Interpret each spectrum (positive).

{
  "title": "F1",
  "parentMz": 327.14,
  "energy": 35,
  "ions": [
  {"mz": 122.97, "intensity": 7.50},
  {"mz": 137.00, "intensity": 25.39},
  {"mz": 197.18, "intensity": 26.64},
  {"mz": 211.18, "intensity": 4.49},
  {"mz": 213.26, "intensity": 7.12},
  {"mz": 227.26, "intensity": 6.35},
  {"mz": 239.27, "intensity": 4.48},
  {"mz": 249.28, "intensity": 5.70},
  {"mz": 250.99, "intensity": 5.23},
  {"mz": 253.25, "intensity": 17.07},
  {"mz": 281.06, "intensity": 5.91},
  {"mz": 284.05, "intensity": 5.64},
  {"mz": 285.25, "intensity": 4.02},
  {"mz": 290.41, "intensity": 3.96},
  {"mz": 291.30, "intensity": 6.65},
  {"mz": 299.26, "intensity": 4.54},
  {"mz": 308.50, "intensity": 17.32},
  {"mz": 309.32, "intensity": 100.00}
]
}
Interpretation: Tentative composition C14H24NaO7+. The call may need more than this one scan. Elutes at 2028 s.

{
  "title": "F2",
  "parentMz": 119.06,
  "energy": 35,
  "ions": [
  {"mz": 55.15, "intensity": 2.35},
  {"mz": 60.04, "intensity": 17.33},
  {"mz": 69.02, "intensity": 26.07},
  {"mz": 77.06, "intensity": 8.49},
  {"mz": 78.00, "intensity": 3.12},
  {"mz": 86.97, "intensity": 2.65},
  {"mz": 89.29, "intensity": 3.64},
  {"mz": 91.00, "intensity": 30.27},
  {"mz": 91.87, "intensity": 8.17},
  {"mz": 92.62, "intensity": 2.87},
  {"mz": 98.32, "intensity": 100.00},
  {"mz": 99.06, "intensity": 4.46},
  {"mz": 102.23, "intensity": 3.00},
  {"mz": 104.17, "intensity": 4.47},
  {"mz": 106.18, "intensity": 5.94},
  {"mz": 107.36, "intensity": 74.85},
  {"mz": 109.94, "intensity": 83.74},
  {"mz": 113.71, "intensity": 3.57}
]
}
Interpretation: Tentative composition C7H7N2+. The call may need more than this one scan. Elutes at 1328 s.

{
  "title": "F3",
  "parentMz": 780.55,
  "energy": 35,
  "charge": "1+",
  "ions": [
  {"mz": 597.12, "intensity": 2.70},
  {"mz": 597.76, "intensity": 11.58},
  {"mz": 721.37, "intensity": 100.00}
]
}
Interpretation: Tentative composition C44H79NO8P+. The call may need more than this one scan. Elutes at 2002 s.

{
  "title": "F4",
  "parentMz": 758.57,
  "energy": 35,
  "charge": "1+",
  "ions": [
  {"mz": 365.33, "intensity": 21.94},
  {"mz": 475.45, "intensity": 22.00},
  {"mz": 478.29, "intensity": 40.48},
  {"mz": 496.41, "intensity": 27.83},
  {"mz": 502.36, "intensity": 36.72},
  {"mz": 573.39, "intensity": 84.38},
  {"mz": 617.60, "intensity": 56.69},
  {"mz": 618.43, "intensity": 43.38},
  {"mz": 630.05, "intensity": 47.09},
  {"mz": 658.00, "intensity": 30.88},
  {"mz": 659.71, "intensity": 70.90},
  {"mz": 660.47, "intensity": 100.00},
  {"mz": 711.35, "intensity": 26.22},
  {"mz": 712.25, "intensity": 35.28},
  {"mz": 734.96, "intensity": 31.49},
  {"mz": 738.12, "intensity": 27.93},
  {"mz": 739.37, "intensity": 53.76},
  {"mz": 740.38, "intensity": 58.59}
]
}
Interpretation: Tentative composition C42H81NO8P+. The call may need more than this one scan. Elutes at 3421 s.

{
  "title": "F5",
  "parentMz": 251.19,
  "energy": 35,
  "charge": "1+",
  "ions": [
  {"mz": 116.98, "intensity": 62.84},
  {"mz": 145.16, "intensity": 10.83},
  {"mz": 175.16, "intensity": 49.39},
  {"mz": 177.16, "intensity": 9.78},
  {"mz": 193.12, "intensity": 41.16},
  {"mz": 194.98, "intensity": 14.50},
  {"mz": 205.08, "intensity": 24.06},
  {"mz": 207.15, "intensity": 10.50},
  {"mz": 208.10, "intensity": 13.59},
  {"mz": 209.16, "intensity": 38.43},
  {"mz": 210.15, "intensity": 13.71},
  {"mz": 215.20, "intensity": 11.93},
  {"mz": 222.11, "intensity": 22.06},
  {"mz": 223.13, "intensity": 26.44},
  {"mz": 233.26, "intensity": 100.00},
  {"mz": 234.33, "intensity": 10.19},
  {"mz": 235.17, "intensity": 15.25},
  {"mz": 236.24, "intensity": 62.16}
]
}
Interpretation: Tentative composition C12H27O5+. The call may need more than this one scan. Elutes at 1530 s.

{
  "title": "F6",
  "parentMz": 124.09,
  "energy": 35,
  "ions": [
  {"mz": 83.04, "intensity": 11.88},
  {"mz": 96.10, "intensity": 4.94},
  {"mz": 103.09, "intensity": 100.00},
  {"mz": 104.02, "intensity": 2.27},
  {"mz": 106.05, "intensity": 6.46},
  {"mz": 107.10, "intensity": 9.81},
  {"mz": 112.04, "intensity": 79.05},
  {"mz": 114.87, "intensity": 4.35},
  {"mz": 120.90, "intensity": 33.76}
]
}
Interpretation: Tentative composition C6H10N3+. The call may need more than this one scan. Elutes at 1549 s.

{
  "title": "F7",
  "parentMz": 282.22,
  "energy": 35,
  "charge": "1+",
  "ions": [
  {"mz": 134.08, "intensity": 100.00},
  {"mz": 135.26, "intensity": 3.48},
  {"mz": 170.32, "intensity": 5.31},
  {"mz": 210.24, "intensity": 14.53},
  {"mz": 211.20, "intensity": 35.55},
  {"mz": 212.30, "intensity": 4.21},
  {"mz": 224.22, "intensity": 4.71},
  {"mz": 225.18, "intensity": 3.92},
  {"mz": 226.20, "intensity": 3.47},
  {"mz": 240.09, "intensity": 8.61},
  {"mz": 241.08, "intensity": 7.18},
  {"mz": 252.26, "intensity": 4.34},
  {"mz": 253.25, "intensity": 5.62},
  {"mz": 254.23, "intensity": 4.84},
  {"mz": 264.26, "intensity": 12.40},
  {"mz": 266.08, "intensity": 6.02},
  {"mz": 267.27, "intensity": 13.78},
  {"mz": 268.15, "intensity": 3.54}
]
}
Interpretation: Tentative composition C20H28N+. The call may need more than this one scan. Elutes at 1703 s.

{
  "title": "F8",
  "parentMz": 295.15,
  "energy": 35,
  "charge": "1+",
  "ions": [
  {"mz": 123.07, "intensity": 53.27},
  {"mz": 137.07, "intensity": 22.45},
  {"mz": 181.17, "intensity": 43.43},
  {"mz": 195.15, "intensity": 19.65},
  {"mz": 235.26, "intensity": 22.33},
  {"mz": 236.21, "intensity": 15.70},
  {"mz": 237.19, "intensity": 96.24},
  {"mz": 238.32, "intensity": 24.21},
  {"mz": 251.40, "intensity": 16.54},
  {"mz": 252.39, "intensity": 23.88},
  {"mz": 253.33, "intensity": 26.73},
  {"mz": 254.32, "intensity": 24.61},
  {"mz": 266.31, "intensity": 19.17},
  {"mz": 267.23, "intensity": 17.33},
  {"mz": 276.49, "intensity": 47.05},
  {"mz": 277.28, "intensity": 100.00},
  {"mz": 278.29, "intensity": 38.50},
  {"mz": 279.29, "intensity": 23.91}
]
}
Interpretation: Tentative composition C16H23O5+. The call may need more than this one scan. Elutes at 1756 s.

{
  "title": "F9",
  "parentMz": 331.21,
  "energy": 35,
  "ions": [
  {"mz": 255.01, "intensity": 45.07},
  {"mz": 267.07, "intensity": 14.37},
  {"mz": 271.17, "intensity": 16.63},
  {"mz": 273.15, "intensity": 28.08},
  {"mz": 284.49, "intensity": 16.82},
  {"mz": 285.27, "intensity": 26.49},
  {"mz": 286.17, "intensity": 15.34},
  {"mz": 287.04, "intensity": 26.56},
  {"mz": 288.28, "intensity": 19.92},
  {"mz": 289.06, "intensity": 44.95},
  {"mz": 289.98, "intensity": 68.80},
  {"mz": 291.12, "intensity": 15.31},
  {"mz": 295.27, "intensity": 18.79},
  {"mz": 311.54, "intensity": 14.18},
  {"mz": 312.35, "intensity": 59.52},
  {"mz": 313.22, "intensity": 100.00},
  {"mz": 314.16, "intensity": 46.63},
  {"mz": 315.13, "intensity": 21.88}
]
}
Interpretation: Tentative composition C17H31O6+. The call may need more than this one scan. Elutes at 1635 s.

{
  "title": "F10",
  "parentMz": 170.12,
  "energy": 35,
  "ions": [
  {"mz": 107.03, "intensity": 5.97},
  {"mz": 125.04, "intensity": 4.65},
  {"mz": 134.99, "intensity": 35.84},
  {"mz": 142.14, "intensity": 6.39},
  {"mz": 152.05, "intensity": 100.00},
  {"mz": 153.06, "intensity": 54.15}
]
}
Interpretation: Tentative composition C9H16NO2+. The call may need more than this one scan. Elutes at 1351 s.

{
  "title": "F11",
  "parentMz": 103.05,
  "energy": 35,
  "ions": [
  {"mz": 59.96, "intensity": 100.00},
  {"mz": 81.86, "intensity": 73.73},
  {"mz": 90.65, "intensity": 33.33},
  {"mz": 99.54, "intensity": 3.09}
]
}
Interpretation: Tentative composition C3H7N2O2+. The call may need more than this one scan. Elutes at 1669 s.

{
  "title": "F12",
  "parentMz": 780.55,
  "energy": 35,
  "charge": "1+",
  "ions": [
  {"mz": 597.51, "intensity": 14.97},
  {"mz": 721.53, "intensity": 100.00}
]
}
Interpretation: Tentative composition C44H79NO8P+. The call may need more than this one scan. Elutes at 2184 s.

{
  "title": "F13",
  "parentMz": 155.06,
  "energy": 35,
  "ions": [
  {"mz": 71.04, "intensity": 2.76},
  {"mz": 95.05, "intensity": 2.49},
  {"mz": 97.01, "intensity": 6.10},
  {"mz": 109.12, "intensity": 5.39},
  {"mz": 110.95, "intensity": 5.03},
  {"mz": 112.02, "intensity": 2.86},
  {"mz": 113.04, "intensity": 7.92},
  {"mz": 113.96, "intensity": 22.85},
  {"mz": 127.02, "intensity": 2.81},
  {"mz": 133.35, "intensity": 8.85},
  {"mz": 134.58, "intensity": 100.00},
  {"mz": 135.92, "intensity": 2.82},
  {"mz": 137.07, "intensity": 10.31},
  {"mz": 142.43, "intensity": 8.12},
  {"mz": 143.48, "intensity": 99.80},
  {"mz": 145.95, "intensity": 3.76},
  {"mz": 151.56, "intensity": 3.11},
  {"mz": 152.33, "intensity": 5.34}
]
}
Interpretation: Likely multiply charged ion. This ion alone may not settle the call. (p = 0.90). Elutes at 1583 s.

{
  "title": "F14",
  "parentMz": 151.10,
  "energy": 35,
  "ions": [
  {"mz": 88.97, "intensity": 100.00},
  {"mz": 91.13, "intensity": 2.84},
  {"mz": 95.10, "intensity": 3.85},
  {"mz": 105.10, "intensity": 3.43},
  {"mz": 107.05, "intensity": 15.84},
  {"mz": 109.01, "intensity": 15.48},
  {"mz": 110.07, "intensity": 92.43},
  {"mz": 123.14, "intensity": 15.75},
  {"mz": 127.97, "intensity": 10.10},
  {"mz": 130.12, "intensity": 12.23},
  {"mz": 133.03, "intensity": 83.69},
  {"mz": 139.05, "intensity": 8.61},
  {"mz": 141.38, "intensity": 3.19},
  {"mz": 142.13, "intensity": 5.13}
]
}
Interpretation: Tentative composition C6H15O4+. The call may need more than this one scan. Elutes at 1342 s.

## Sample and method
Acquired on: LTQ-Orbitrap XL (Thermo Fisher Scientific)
Run details: a blank or control run
Title: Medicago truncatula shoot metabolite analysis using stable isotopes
